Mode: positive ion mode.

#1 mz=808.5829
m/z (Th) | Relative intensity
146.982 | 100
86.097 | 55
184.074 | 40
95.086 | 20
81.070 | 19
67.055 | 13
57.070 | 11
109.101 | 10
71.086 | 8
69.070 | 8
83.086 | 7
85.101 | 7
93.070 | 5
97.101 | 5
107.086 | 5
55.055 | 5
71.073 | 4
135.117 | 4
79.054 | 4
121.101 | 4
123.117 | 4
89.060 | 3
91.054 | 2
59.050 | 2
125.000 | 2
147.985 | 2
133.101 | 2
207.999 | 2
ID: Ion formula probably C44H84NNaO8P+. Observed at 6.4 min.
Assigned peaks: 146.982 = C2H5NaO4P+; 135.117 = C10H15+; 109.101 = C8H13+; 107.086 = C8H11+; 97.101 = C7H13+; 95.086 = C7H11+; 93.070 = C7H9+; 86.097 = C5H12N+; 85.101 = C6H13+; 83.086 = C6H11+; 81.070 = C6H9+; 71.086 = C5H11+; 69.070 = C5H9+; 67.055 = C5H7+; 57.070 = C4H9+; 55.055 = C4H7+

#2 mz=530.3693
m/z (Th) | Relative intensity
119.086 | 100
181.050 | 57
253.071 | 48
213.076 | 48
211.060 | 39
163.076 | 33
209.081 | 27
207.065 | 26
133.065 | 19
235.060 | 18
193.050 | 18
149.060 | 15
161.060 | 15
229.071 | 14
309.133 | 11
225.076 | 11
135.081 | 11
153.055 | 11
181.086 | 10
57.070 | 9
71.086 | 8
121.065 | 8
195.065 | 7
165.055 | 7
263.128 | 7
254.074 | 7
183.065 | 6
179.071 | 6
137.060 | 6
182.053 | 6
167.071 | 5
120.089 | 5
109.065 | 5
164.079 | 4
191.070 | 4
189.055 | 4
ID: Ion formula probably C28H52NO8+. Observed at 6.6 min.
Assigned peaks: 263.128 = C15H19O4+; 253.071 = C12H13O6+; 235.060 = C12H11O5+; 229.071 = C10H13O6+; 225.076 = C11H13O5+; 213.076 = C10H13O5+; 211.060 = C10H11O5+; 209.081 = C11H13O4+; 207.065 = C11H11O4+; 195.065 = C10H11O4+; 193.050 = C10H9O4+; 191.070 = C11H11O3+; 183.065 = C9H11O4+; 181.086 = C10H13O3+; 181.050 = C9H9O4+; 179.071 = C10H11O3+; 167.071 = C9H11O3+; 165.055 = C9H9O3+; 163.076 = C10H11O2+; 161.060 = C10H9O2+; 153.055 = C8H9O3+; 149.060 = C9H9O2+; 137.060 = C8H9O2+; 135.081 = C9H11O+; 133.065 = C9H9O+; 121.065 = C8H9O+; 119.086 = C9H11+; 109.065 = C7H9O+; 71.086 = C5H11+; 57.070 = C4H9+

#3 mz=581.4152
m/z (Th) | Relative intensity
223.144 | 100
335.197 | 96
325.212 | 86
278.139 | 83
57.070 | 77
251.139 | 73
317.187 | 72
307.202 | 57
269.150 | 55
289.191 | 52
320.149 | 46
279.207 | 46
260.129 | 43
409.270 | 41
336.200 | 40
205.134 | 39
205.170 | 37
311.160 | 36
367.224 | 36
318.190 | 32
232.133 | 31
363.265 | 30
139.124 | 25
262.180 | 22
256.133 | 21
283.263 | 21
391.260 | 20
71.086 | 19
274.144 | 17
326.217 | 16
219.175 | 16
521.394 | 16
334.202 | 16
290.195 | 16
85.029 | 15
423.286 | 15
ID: Mass differences fit C2H4O2 to 521.394. Low-mass fragments fit 139.124 C8H15N2+, 85.029 C4H5O2+, 71.086 C5H11+, 57.070 C4H9+. Observed at 6.5 min.

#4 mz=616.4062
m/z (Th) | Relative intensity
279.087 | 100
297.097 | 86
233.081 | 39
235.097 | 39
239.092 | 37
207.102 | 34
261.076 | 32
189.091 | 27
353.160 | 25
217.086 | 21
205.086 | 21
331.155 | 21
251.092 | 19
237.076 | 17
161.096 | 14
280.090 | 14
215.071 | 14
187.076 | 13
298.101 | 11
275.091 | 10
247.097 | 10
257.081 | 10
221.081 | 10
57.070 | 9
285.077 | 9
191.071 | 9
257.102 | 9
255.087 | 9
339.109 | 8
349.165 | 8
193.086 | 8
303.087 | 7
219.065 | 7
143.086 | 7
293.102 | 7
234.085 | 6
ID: Low-mass fragments fit 143.086 C11H11+, 57.070 C4H9+. Observed at 6.5 min.

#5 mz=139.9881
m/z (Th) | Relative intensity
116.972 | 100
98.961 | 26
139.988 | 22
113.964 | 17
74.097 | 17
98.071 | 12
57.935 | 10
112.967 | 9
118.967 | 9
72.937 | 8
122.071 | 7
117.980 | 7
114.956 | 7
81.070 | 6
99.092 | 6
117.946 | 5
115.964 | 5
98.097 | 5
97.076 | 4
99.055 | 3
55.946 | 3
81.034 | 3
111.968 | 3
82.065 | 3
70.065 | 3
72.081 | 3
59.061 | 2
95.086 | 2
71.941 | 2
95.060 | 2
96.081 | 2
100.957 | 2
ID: Reads as inorganic or metal-containing ion. Observed at 6.5 min.

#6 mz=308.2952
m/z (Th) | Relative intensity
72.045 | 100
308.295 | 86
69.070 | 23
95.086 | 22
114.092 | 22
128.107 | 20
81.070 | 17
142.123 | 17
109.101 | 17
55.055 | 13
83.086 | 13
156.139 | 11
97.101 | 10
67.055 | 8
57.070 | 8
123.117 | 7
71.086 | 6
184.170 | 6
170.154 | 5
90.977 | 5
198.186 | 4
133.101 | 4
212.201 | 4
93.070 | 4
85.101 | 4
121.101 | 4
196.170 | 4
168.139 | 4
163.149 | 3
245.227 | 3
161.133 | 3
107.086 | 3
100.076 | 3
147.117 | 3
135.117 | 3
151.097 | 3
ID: A weak lead: FA 18:2 amide of dimethylamine, C20H37NO, [M+H]+. Observed at 6.5 min.
Assigned peaks: 308.295 = precursor; 212.201 = C13H26NO+; 198.186 = C12H24NO+; 184.170 = C11H22NO+; 170.154 = C10H20NO+; 156.139 = C9H18NO+; 142.123 = C8H16NO+; 133.101 = C10H13+; 128.107 = C7H14NO+; 123.117 = C9H15+; 114.092 = C6H12NO+; 109.101 = C8H13+; 97.101 = C7H13+; 95.086 = C7H11+; 93.070 = C7H9+; 83.086 = C6H11+; 81.070 = C6H9+; 72.045 = C3H6NO+; 71.086 = C5H11+; 69.070 = C5H9+; 67.055 = C5H7+; 57.070 = C4H9+; 55.055 = C4H7+

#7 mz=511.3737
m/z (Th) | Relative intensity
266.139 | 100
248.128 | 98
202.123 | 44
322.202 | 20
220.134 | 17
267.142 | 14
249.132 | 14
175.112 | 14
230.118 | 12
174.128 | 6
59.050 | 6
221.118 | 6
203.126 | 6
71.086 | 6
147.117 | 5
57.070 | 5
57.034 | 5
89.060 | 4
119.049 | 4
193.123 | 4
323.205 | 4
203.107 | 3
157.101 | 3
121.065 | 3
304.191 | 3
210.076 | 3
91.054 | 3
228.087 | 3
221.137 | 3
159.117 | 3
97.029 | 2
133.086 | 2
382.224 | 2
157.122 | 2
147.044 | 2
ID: Formula candidates: C28H51N2O6+ (score 0.11, explains 87%). Low-mass fragments fit 174.128 C12H16N+, 147.117 C11H15+, 71.086 C5H11+, 59.050 C3H7O+, 57.070 C4H9+, 57.034 C3H5O+. Observed at 6.5 min.

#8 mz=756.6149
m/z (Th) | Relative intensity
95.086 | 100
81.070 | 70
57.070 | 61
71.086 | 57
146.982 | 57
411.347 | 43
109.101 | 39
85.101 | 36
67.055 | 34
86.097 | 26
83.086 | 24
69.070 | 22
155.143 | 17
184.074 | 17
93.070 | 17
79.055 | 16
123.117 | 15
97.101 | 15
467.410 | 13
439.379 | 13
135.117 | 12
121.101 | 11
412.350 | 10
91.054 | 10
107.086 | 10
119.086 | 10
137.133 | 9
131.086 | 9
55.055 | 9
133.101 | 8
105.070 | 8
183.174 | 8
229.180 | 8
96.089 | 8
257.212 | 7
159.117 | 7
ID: Ion formula probably C45H83NNaO6+. Another ion of the same compound would help confirm this. Observed at 6.7 min.
Assigned peaks: 467.410 = C29H55O4+; 439.379 = C27H51O4+; 411.347 = C25H47O4+; 257.212 = C15H29O3+; 229.180 = C13H25O3+; 184.074 = C10H11NNaO+; 183.174 = C12H23O+; 159.117 = C12H15+; 155.143 = C10H19O+; 137.133 = C10H17+; 135.117 = C10H15+; 133.101 = C10H13+; 131.086 = C10H11+; 123.117 = C9H15+; 121.101 = C9H13+; 119.086 = C9H11+; 109.101 = C8H13+; 107.086 = C8H11+; 105.070 = C8H9+; 97.101 = C7H13+; 95.086 = C7H11+; 93.070 = C7H9+; 91.054 = C7H7+; 86.097 = C5H12N+; 85.101 = C6H13+; 83.086 = C6H11+; 81.070 = C6H9+; 79.055 = C6H7+; 71.086 = C5H11+; 69.070 = C5H9+; 67.055 = C5H7+; 57.070 = C4H9+; 55.055 = C4H7+

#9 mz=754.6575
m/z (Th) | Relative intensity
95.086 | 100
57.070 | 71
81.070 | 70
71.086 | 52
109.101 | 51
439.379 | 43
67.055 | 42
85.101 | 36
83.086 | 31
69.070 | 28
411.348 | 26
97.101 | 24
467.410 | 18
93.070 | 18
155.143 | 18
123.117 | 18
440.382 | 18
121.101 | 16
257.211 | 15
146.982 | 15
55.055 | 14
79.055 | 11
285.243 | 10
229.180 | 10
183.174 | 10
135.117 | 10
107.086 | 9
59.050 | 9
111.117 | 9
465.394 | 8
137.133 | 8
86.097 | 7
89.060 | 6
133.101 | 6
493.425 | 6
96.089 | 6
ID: Ion formula probably C45H88NO7+. Observed at 6.6 min.
Assigned peaks: 493.425 = C31H57O4+; 467.410 = C29H55O4+; 465.394 = C29H53O4+; 439.379 = C27H51O4+; 411.348 = C25H47O4+; 285.243 = C17H33O3+; 257.211 = C15H29O3+; 229.180 = C13H25O3+; 183.174 = C12H23O+; 155.143 = C10H19O+; 137.133 = C10H17+; 135.117 = C10H15+; 133.101 = C10H13+; 123.117 = C9H15+; 121.101 = C9H13+; 111.117 = C8H15+; 109.101 = C8H13+; 107.086 = C8H11+; 97.101 = C7H13+; 95.086 = C7H11+; 93.070 = C7H9+; 85.101 = C6H13+; 83.086 = C6H11+; 81.070 = C6H9+; 79.055 = C6H7+; 71.086 = C5H11+; 69.070 = C5H9+; 67.055 = C5H7+; 59.050 = C3H7O+; 57.070 = C4H9+; 55.055 = C4H7+

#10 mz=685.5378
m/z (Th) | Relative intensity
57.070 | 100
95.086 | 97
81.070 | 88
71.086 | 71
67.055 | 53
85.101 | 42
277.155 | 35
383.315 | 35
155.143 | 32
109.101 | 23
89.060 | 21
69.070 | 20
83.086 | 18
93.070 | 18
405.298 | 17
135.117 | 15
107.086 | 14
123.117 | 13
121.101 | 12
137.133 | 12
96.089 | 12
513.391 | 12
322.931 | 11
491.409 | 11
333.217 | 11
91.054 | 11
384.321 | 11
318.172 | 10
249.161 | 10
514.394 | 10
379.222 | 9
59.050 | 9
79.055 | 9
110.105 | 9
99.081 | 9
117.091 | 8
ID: Likely formula C41H74O6 ([M+Na]+, ion C41H74NaO6+). Likely class: Glycerolipids. Observed at 6.5 min.
Assigned peaks: 513.391 = C31H54NaO4+; 405.298 = C23H42NaO4+; 383.315 = C23H43O4+; 155.143 = C10H19O+; 137.133 = C10H17+; 135.117 = C10H15+; 123.117 = C9H15+; 121.101 = C9H13+; 117.091 = C6H13O2+; 109.101 = C8H13+; 107.086 = C8H11+; 99.081 = C6H11O+; 95.086 = C7H11+; 93.070 = C7H9+; 91.054 = C7H7+; 85.101 = C6H13+; 83.086 = C6H11+; 81.070 = C6H9+; 79.055 = C6H7+; 71.086 = C5H11+; 69.070 = C5H9+; 67.055 = C5H7+; 59.050 = C3H7O+; 57.070 = C4H9+

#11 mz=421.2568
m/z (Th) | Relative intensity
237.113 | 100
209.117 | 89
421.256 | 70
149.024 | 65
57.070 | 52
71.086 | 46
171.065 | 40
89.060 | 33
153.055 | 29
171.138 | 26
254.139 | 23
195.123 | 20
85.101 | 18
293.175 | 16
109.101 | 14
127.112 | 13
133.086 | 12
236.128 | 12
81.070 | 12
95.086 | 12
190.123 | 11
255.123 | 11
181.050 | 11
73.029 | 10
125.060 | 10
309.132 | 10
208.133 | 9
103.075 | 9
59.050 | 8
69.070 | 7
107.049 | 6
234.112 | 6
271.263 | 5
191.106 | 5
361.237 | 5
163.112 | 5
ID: Likely formula C22H38O6 ([M+Na]+, ion C22H38NaO6+). A better scan would help confirm this. Observed at 6.6 min.
Assigned peaks: 421.256 = precursor; 361.237 = C22H33O4+; 309.132 = C14H22NaO6+; 293.175 = C17H25O4+; 271.263 = C17H35O2+; 255.123 = C13H19O5+; 237.113 = C13H17O4+; 209.117 = C12H17O3+; 195.123 = C8H19O5+; 191.106 = C12H15O2+; 181.050 = C9H9O4+; 171.138 = C10H19O2+; 171.065 = C8H11O4+; 163.112 = C11H15O+; 153.055 = C8H9O3+; 149.024 = C8H5O3+; 127.112 = C8H15O+; 125.060 = C7H9O2+; 109.101 = C8H13+; 107.049 = C7H7O+; 103.075 = C5H11O2+; 95.086 = C7H11+; 85.101 = C6H13+; 81.070 = C6H9+; 73.029 = C3H5O2+; 71.086 = C5H11+; 69.070 = C5H9+; 59.050 = C3H7O+; 57.070 = C4H9+

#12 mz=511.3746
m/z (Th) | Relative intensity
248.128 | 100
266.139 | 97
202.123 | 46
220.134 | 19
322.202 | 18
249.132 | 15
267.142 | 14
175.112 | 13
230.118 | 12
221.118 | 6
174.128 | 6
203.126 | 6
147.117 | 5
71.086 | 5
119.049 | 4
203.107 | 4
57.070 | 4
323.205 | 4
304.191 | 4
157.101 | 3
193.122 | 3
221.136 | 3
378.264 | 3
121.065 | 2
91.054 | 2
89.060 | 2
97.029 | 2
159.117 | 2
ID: Ion formula probably C28H51N2O6+. Another ion of the same compound would help confirm this. Observed at 6.7 min.
Assigned peaks: 322.202 = C18H28NO4+; 266.139 = C14H20NO4+; 248.128 = C14H18NO3+; 230.118 = C14H16NO2+; 221.118 = C13H17O3+; 220.134 = C13H18NO2+; 202.123 = C13H16NO+; 175.112 = C12H15O+; 174.128 = C12H16N+; 147.117 = C11H15+; 119.049 = C8H7O+; 71.086 = C5H11+

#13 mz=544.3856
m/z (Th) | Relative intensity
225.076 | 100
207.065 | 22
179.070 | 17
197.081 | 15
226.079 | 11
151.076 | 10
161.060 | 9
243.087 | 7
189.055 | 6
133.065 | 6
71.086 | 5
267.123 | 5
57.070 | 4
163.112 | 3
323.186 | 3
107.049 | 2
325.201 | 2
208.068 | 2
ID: Ion formula probably C29H54NO8+. Another ion of the same compound would help confirm this. Observed at 6.5 min.
Assigned peaks: 267.123 = C14H19O5+; 243.087 = C11H15O6+; 225.076 = C11H13O5+; 207.065 = C11H11O4+; 197.081 = C10H13O4+; 189.055 = C11H9O3+; 179.070 = C10H11O3+; 161.060 = C10H9O2+; 151.076 = C9H11O2+; 133.065 = C9H9O+; 71.086 = C5H11+; 57.070 = C4H9+

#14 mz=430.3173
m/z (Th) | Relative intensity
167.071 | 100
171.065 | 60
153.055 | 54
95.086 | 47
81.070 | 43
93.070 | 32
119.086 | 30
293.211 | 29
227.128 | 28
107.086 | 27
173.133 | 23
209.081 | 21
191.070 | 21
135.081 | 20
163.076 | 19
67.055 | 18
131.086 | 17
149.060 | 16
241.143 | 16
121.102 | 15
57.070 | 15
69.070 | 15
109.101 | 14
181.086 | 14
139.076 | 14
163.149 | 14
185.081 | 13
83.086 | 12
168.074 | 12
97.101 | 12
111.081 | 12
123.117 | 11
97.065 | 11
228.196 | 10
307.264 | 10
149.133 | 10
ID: Likely formula C23H40O6 ([M+NH4]+, ion C23H44NO6+). A better scan would help confirm this. Observed at 6.5 min.
Assigned peaks: 307.264 = C20H35O2+; 241.143 = C13H21O4+; 228.196 = C13H26NO2+; 227.128 = C12H19O4+; 209.081 = C11H13O4+; 191.070 = C11H11O3+; 185.081 = C9H13O4+; 181.086 = C10H13O3+; 173.133 = C13H17+; 171.065 = C8H11O4+; 167.071 = C9H11O3+; 163.149 = C12H19+; 163.076 = C10H11O2+; 153.055 = C8H9O3+; 149.133 = C11H17+; 149.060 = C9H9O2+; 139.076 = C8H11O2+; 135.081 = C9H11O+; 131.086 = C10H11+; 123.117 = C9H15+; 121.102 = C9H13+; 119.086 = C9H11+; 111.081 = C7H11O+; 109.101 = C8H13+; 107.086 = C8H11+; 97.101 = C7H13+; 97.065 = C6H9O+; 95.086 = C7H11+; 93.070 = C7H9+; 83.086 = C6H11+; 81.070 = C6H9+; 69.070 = C5H9+; 67.055 = C5H7+; 57.070 = C4H9+

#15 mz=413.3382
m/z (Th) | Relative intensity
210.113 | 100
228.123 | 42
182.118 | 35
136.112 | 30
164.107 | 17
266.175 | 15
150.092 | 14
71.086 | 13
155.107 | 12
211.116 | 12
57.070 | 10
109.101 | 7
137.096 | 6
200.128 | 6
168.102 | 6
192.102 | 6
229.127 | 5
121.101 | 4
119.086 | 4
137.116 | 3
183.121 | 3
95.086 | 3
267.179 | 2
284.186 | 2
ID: Ion formula probably C23H45N2O4+. Observed at 6.5 min.
Assigned peaks: 228.123 = C11H18NO4+; 210.113 = C11H16NO3+; 200.128 = C10H18NO3+; 192.102 = C11H14NO2+; 182.118 = C10H16NO2+; 168.102 = C9H14NO2+; 164.107 = C10H14NO+; 155.107 = C9H15O2+; 150.092 = C9H12NO+; 137.096 = C9H13O+; 136.112 = C9H14N+; 121.101 = C9H13+; 109.101 = C8H13+; 71.086 = C5H11+; 57.070 = C4H9+

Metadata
Species: Mus musculus
Instrument: Q Exactive
Study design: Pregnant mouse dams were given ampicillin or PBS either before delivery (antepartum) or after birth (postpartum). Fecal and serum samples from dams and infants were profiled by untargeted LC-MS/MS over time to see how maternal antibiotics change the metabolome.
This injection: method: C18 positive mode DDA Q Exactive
Dataset: Maternal Infant Mouse Antibiotics
